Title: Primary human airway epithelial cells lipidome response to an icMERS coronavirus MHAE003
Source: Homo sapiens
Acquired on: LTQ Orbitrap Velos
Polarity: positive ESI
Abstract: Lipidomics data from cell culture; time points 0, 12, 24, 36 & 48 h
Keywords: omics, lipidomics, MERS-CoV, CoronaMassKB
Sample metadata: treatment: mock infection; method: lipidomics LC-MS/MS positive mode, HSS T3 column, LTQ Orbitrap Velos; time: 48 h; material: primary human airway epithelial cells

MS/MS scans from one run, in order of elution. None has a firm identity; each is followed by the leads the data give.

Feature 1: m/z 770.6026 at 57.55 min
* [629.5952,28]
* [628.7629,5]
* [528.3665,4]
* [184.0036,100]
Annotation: Tentative composition C44H85NO7P+.

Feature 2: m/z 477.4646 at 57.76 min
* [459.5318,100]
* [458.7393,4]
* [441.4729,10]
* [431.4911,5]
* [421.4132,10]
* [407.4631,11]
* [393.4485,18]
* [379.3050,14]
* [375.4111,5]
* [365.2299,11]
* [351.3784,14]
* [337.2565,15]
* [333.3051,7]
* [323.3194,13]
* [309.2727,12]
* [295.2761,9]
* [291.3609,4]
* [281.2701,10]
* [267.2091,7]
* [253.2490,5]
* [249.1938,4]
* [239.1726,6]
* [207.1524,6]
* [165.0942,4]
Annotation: Ion formula C32H61O2+; adduct and structure open. A better scan would help confirm this. Much of the strong signal is not assigned to this ion.

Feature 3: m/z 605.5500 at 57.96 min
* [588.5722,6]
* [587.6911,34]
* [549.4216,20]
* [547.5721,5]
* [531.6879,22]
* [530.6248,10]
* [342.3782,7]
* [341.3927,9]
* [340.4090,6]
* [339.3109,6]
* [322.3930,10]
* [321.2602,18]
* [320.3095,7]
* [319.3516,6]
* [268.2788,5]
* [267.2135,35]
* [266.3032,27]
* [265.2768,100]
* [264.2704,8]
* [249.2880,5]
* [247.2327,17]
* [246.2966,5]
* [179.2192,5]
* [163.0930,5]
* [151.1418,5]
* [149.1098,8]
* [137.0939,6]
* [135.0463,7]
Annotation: Ion formula C39H73O4+; adduct and structure open. A better scan would help confirm this.

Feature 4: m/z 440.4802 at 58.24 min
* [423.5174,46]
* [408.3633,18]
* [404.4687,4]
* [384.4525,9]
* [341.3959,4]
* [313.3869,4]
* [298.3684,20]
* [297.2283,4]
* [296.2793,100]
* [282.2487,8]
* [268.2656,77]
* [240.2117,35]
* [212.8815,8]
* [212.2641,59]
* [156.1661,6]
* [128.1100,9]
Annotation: Tentative composition C29H62NO+. Much of the strong signal is not assigned to this ion.

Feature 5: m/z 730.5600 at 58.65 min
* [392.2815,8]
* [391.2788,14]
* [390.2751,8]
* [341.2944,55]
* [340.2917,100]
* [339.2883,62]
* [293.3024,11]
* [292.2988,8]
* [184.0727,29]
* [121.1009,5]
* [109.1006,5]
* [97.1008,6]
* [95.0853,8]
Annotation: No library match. Formula: undetermined. Low-mass fragments fit 97.1008 C7H13+, 95.0853 C7H11+.

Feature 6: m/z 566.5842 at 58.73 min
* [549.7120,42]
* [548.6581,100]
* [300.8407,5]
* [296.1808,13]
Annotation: Tentative composition C37H76NO2+.

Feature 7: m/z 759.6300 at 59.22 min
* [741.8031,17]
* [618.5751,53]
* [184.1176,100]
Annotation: Tentative composition C43H88N2O6P+. A better scan would help confirm this. Much of the strong signal is not assigned to this ion.

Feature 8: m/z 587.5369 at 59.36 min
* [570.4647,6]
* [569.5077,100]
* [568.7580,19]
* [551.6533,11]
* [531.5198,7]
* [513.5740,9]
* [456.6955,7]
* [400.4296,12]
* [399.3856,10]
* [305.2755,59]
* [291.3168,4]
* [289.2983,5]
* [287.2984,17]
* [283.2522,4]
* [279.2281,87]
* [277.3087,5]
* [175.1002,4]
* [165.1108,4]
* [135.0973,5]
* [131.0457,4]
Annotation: Tentative composition C39H71O3+. A better scan would help confirm this. Much of the strong signal is not assigned to this ion.

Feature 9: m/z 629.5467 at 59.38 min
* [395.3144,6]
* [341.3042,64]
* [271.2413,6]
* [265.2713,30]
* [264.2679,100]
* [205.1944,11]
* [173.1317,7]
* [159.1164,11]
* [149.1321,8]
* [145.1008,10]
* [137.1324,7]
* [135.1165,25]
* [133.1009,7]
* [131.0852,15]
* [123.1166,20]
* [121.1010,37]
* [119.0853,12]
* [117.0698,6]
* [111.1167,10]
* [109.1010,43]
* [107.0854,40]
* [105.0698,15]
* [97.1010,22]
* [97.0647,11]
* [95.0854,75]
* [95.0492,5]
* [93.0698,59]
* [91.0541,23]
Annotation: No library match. Candidate ion formulas, none certain: C36H73N2O6+ 0.09. Low-mass fragments fit 173.1317 C13H17+, 159.1164 C12H15+, 149.1321 C11H17+, 145.1008 C11H13+, 137.1324 C10H17+, 135.1165 C10H15+, 133.1009 C10H13+, 131.0852 C10H11+, 123.1166 C9H15+, 121.1010 C9H13+, 119.0853 C9H11+, 117.0698 C9H9+, 111.1167 C8H15+, 109.1010 C8H13+, 107.0854 C8H11+, 105.0698 C8H9+, 97.1010 C7H13+, 95.0854 C7H11+, 95.0492 C6H7O+, 93.0698 C7H9+, 91.0541 C7H7+. Commonly read as 91.0541 (benzyl or tropylium), though other structures fit.

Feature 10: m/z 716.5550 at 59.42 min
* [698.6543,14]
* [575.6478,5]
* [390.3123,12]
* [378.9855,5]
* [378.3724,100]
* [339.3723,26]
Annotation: Ion formula C40H79NO7P+; adduct and structure open. A better scan would help confirm this. (p = 0.98).
Annotated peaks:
378.3724 C25H48NO+

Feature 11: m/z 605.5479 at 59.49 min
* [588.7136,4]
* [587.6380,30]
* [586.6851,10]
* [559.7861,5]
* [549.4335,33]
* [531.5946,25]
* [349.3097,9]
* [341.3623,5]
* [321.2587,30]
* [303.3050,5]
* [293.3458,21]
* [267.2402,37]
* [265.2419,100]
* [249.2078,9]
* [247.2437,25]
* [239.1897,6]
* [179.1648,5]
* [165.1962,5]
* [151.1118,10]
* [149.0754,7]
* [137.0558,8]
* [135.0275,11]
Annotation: Tentative composition C39H73O4+.

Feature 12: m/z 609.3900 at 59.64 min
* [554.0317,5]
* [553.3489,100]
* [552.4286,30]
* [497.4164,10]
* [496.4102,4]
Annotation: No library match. Candidate ion formulas, none certain: C41H53O4+ 0.08.

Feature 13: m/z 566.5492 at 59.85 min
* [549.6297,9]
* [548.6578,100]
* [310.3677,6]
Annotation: Tentative composition C36H72NO3+. This ion alone may not settle the call.

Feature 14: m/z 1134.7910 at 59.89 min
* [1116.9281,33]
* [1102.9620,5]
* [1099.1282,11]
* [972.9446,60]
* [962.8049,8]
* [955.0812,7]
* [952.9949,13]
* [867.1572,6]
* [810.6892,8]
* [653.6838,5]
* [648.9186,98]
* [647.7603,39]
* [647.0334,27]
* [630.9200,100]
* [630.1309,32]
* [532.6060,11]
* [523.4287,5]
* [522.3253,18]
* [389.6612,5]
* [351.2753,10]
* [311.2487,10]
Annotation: Tentative composition C60H112NO18+. This ion alone may not settle the call. Much of the strong signal is not assigned to this ion.

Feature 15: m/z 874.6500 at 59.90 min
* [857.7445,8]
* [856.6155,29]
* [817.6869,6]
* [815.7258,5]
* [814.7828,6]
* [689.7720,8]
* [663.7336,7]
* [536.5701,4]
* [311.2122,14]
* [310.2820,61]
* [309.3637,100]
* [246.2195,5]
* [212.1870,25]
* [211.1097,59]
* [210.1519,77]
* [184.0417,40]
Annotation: Tentative composition C48H93NO10P+. A better scan would help confirm this.

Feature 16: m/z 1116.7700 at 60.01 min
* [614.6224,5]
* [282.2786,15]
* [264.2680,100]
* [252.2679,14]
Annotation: Tentatively iGb3Cer d18:1/24:1, CCCCCCCCC=CCCCCCCCCCCCCCC(=O)NC(COC1OC(CO)C(OC2OC(CO)C(O)C(OC3OC(CO)C(O)C(O)C3O)C2O)C(O)C1O)C(O)C=CCCCCCCCCCCCCC or a related isomer (C60H111NO18, [M+H-H2O]+). Likely class: Sphingolipids. (p = 0.51).
Annotated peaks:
252.2679 C17H34N+
264.2680 C18H34N+
282.2786 C18H36NO+
614.6224 C42H80NO+

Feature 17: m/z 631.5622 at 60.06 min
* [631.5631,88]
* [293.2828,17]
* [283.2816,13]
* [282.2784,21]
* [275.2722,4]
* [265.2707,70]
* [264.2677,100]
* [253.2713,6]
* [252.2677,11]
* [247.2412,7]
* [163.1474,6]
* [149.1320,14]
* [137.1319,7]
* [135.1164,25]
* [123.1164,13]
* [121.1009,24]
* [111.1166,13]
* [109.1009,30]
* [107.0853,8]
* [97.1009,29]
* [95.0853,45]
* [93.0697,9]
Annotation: Ion formula C41H75O4+; adduct and structure open. A better scan would help confirm this.

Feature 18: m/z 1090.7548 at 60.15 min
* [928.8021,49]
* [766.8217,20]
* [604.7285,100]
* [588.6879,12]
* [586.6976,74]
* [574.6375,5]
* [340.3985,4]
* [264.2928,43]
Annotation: Ion formula C58H108NO17+; adduct and structure open. A better scan would help confirm this.

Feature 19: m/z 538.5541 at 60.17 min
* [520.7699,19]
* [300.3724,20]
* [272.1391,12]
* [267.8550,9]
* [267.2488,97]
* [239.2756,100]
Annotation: Ion formula C35H72NO2+; adduct and structure open. A better scan would help confirm this.
